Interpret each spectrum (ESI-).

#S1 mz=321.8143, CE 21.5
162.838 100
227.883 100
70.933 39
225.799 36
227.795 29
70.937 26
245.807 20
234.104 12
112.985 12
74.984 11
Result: Reads as inorganic or metal-containing ion. Confidence 0.80. Retention 1809 s.

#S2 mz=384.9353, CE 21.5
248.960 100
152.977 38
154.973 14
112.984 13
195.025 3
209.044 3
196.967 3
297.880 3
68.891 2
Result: Reads as inorganic or metal-containing ion. Confidence 0.80. Retention 1811 s.

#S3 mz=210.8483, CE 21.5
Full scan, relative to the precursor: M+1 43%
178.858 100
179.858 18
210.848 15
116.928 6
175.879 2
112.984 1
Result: Reads as inorganic or metal-containing ion. Confidence 0.80. Retention 1808 s.

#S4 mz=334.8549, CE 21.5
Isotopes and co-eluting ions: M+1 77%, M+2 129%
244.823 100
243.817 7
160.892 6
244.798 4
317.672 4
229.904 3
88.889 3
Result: Reads as inorganic or metal-containing ion. This scan alone may not settle the call. Confidence 0.78. Retention 1807 s.

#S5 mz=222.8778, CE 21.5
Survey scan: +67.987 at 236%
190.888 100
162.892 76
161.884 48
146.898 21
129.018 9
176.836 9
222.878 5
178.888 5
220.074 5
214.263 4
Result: Reads as inorganic or metal-containing ion. Confidence 0.80. Retention 1807 s.

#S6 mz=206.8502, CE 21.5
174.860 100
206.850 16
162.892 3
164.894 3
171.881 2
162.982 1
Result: Reads as inorganic or metal-containing ion. Confidence 0.80. Retention 1811 s.

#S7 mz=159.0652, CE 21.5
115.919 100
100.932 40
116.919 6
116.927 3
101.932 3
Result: Reads as inorganic or metal-containing ion. Confidence 0.80. The spectrum may be mixed. Retention 1805 s.

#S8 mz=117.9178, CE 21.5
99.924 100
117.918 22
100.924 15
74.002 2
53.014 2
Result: Reads as inorganic or metal-containing ion. Confidence 0.65. The spectrum may be mixed. Retention 1804 s.

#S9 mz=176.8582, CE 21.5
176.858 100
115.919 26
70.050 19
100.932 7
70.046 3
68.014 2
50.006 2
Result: Reads as inorganic or metal-containing ion. This scan alone may not settle the call. Confidence 0.78. Retention 1807 s.

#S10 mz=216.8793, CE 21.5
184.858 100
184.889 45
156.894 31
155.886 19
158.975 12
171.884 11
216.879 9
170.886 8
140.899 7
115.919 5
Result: Reads as inorganic or metal-containing ion. Confidence 0.80. The spectrum may be mixed. Retention 1810 s.

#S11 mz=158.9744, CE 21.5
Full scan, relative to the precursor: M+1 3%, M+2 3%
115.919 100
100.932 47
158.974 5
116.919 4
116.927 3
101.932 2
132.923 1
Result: Reads as inorganic or metal-containing ion. Confidence 0.80. Retention 1808 s.

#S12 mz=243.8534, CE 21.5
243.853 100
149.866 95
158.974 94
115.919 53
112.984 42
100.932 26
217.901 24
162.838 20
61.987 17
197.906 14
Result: Reads as inorganic or metal-containing ion. Confidence 0.80. The spectrum may be mixed. Retention 1808 s.

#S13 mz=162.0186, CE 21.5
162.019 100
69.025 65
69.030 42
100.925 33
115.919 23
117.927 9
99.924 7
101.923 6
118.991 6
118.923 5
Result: Reads as inorganic or metal-containing ion. This scan alone may not settle the call. Confidence 0.78. The spectrum may be mixed. Retention 1809 s.

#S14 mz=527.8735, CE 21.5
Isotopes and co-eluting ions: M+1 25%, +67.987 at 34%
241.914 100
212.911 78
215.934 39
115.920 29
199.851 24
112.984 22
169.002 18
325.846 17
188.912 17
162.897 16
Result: Reads as inorganic or metal-containing ion. Confidence 0.80. Retention 1809 s.

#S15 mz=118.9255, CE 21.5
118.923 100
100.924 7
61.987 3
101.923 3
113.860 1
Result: Reads as inorganic or metal-containing ion. Confidence 0.80. The spectrum may be mixed. Retention 1810 s.

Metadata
Organism or sample type: Solanum lycopersicum
Acquired on: Thermo Q Exactive Plus Orbitrap
Preparation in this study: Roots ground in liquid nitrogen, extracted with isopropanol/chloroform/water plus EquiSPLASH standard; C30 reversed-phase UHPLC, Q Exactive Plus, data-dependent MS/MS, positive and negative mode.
Sample: material: roots; extract: isopropanol/chloroform/methanol lipid extraction; strain: Moneymaker; method: C30 reversed phase, negative mode; treatment: hypoxia (48 h waterlogging)
Title: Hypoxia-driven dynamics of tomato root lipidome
